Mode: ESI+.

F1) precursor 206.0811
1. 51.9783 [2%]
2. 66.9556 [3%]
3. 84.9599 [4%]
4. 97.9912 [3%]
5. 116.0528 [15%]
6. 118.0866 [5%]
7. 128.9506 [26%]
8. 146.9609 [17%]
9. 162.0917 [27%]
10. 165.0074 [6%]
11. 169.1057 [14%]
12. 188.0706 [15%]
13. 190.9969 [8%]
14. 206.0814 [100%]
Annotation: C11H12NO3+; most likely C11H11NO3 as [M+H]+. No structure assigned. RT 0.3 min.

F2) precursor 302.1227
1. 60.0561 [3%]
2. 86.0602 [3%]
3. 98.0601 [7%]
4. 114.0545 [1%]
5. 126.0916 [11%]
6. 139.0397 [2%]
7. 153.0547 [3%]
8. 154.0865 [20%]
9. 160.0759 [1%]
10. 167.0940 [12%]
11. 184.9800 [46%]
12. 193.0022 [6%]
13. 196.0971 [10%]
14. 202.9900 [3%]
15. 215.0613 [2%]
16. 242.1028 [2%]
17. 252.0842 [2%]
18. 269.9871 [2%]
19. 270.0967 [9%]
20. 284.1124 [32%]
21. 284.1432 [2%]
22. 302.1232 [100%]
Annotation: Mass differences fit H2O to 284.1124, CH4O to 270.0967, C6H8O6 to 126.0916. Small ions: 86.0602 C4H8NO+. RT 0.4 min.

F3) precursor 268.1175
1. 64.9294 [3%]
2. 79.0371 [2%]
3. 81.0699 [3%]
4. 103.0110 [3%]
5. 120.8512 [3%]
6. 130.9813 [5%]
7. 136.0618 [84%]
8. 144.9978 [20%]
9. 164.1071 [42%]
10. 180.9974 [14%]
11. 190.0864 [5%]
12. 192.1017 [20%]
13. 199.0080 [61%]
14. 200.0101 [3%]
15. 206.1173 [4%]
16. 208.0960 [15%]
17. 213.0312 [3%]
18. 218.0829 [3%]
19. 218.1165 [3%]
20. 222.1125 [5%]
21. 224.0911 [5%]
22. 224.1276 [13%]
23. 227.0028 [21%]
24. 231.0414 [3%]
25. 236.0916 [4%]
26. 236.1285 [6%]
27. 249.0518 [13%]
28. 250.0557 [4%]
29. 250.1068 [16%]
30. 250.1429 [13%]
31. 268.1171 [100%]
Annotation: C13H18NO5+; most likely C13H17NO5 as [M+H]+. No structure assigned. RT 0.4 min.

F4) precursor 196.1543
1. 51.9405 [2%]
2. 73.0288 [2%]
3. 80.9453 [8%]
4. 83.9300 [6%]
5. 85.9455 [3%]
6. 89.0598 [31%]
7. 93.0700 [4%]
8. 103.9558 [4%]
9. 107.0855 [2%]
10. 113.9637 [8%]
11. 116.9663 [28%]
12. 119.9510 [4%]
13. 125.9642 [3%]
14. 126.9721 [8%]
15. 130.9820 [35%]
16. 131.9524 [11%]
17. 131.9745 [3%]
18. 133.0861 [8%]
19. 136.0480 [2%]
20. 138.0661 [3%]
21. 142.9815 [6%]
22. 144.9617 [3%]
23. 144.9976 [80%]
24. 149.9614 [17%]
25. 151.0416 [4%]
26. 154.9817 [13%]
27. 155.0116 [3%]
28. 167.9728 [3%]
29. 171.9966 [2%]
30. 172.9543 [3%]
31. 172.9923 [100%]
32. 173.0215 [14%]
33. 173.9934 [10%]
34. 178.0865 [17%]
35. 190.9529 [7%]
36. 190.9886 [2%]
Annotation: Best ion formula, uncertain: C8H22NO4+. Much of the strong signal is not assigned to this ion. RT 0.4 min.

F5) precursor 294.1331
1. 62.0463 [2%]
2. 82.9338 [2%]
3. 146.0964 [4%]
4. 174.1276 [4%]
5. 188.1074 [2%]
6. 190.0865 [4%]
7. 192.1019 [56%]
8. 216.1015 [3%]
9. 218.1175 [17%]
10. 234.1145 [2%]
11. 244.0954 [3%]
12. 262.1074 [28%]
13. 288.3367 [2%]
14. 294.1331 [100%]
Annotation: Mass differences fit CH4O to 262.1074. Ranked ion formulas (unconfirmed): C15H20NO5+ (score 0.85, explains 83%). If C15H20NO5+: assigned ions: 262.1074 C14H16NO4+, 244.0954 C14H14NO3+, 218.1175 C13H16NO2+, 216.1015 C13H14NO2+, 192.1019 C11H14NO2+, 190.0865 C11H12NO2+, 174.1276 C12H16N+, 146.0964 C10H12N+. RT 0.4 min.

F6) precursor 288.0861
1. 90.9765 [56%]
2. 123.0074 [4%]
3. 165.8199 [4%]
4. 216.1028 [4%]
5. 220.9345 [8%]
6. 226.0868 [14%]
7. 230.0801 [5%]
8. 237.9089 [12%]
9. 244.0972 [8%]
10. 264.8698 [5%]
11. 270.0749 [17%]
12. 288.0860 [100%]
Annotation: Best ion formula, uncertain: C15H14NO5+. RT 0.4 min.

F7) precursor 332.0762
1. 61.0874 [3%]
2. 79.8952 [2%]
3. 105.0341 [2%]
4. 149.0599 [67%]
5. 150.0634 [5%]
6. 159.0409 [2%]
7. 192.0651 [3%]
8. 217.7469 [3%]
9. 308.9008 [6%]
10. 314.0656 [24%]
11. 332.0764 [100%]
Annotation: Mass differences fit H2O to 314.0656. RT 0.4 min.

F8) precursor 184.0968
1. 70.0654 [1%]
2. 71.0494 [100%] C4H7O+
3. 72.0528 [2%]
4. 72.9374 [2%]
5. 84.9598 [40%]
6. 86.0600 [2%]
7. 96.0806 [1%]
8. 102.9703 [11%]
9. 113.9637 [19%]
10. 114.0552 [10%] C5H8NO2+ (loss of C4H6O)
11. 114.9563 [2%]
12. 114.9656 [5%]
13. 115.9637 [3%]
14. 116.9724 [4%]
15. 117.9797 [8%]
16. 120.9809 [6%]
17. 124.0757 [10%] C7H10NO+ (loss of C2H4O2)
18. 125.9861 [4%]
19. 131.9742 [10%]
20. 132.9768 [3%]
21. 141.9587 [3%]
22. 142.9610 [2%]
23. 143.9969 [14%]
24. 152.0709 [6%] C8H10NO2+ (loss of CH4O)
25. 159.9696 [4%]
26. 160.9719 [3%]
27. 161.9695 [3%]
28. 162.0075 [6%]
29. 166.0861 [1%]
30. 184.0971 [10%] C9H14NO3+ precursor
Annotation: Best ion formula, uncertain: C9H14NO3+. A better scan would help confirm this. RT 0.5 min.

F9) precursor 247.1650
1. 70.0659 [2%]
2. 71.0494 [89%] C4H7O+
3. 72.0527 [2%]
4. 84.9596 [2%]
5. 114.0552 [14%] C5H8NO2+
6. 124.0761 [13%] C7H10NO+
7. 152.0709 [34%] C8H10NO2+ (loss of C3H13NO2)
8. 170.0815 [15%] C8H12NO3+ (loss of C3H11NO)
9. 184.0969 [100%] C9H14NO3+ (loss of C2H9NO)
10. 185.1002 [7%]
11. 224.9264 [7%]
12. 228.1021 [7%]
13. 229.1050 [4%]
Annotation: C11H23N2O4+; most likely C11H19NO4 as [M+NH4]+. No structure assigned. RT 0.6 min.

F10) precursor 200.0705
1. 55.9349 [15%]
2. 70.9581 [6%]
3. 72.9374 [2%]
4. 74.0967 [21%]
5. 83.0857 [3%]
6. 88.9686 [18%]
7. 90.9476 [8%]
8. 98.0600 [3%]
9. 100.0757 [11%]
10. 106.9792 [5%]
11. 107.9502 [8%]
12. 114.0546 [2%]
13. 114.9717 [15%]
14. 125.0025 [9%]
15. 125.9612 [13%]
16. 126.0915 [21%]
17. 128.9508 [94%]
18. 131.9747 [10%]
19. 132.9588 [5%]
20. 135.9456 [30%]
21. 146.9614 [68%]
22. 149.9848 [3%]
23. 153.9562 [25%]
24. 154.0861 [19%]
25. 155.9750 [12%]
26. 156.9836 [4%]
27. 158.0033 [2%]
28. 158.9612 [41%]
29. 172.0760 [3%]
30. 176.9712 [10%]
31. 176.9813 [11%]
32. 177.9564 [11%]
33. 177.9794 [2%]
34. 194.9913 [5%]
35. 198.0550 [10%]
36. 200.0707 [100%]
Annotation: Reads as iron adduct ion (FeC6H16N4+). RT 0.6 min.

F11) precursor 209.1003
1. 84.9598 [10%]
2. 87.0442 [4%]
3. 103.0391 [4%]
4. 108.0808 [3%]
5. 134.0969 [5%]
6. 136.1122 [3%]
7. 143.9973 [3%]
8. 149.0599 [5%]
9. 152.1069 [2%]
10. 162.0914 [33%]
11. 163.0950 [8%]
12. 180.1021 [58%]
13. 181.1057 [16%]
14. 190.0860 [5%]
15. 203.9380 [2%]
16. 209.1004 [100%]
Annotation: Best ion formula, uncertain: C8H17O6+. A better scan would help confirm this. RT 0.6 min.

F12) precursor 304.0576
1. 90.9766 [11%]
2. 156.0115 [4%]
3. 223.0573 [2%]
4. 232.0736 [83%] C14H11NNaO+ (loss of C2O3)
5. 233.0755 [10%]
6. 253.8806 [3%]
7. 260.0682 [100%] C15H11NNaO2+ (loss of CO2)
8. 261.0724 [7%]
Annotation: Best ion formula, uncertain: C16H11NNaO4+. RT 0.6 min.
Ranked candidates for C16H11NO4 [M+Na]+: O=C(O)C(=O)N1c2ccccc2CC(=O)c2ccccc21 (in silico): 0.06 | O=C(O)C(=O)N1c2ccccc2C2OC2c2ccccc21 (in silico): 0.04 | none of these: 0.90

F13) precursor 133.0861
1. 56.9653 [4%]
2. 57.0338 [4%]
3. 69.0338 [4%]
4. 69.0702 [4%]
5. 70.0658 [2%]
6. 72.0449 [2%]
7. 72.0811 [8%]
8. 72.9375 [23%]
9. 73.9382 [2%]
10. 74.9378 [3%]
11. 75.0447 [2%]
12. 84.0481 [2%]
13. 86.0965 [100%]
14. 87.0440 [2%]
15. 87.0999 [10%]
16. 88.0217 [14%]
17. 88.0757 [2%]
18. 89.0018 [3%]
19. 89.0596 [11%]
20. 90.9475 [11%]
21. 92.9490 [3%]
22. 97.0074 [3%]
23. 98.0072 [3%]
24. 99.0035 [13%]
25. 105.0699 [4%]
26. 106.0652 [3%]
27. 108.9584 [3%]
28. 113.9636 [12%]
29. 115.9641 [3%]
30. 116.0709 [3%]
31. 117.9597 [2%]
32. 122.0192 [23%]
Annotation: Small ions: 89.0596 C4H9O2+, 72.0811 C4H10N+. RT 0.6 min.

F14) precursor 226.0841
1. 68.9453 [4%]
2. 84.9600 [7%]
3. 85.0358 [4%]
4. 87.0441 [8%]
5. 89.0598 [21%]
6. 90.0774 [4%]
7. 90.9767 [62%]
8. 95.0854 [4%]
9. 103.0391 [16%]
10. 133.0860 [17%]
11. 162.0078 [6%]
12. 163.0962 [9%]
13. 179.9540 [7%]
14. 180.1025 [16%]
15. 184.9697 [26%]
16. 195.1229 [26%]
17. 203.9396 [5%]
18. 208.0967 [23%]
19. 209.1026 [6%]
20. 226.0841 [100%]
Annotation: Best ion formula, uncertain: C12H13NNaO2+. Another ion of the same compound would help confirm this. RT 0.6 min.

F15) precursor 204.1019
1. 112.1120 [1%]
2. 129.1385 [1%]
3. 139.9822 [2%]
4. 163.9404 [1%]
5. 176.1070 [22%] C11H14NO+ (loss of CO)
6. 177.1108 [1%]
7. 181.9506 [1%]
8. 204.1020 [100%] C12H14NO2+ precursor
Annotation: Best ion formula, uncertain: C12H14NO2+. RT 0.6 min.

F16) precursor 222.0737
1. 58.0656 [17%] C3H8N+
2. 59.0733 [2%]
3. 90.9766 [5%]
4. 91.0542 [8%] C7H7+
5. 97.0646 [1%]
6. 119.0491 [23%] C8H7O+
7. 133.0655 [1%]
8. 135.0442 [6%] C8H7O2+ (loss of CH6NNaO2)
9. 141.0546 [4%] C7H9O3+ (loss of C2H4NNaO)
10. 163.0389 [7%] C9H7O3+ (loss of H6NNaO)
11. 163.0995 [4%]
12. 169.0496 [16%] C8H9O4+ (loss of CH4NNa)
13. 175.9641 [1%]
14. 176.9810 [2%]
15. 178.1228 [26%]
16. 187.0600 [2%]
17. 199.9967 [2%]
18. 219.8073 [1%]
19. 222.0740 [100%] C9H13NNaO4+ precursor
Annotation: Best ion formula, uncertain: C9H13NNaO4+. Another ion of the same compound would help confirm this. RT 0.6 min.

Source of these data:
Instrument: Q Exactive
This injection: method: C18 RP UHPLC positive, Q Exactive; run type: standard; material: standard mix
Project: Neurogerm Core buffer-stored samples.
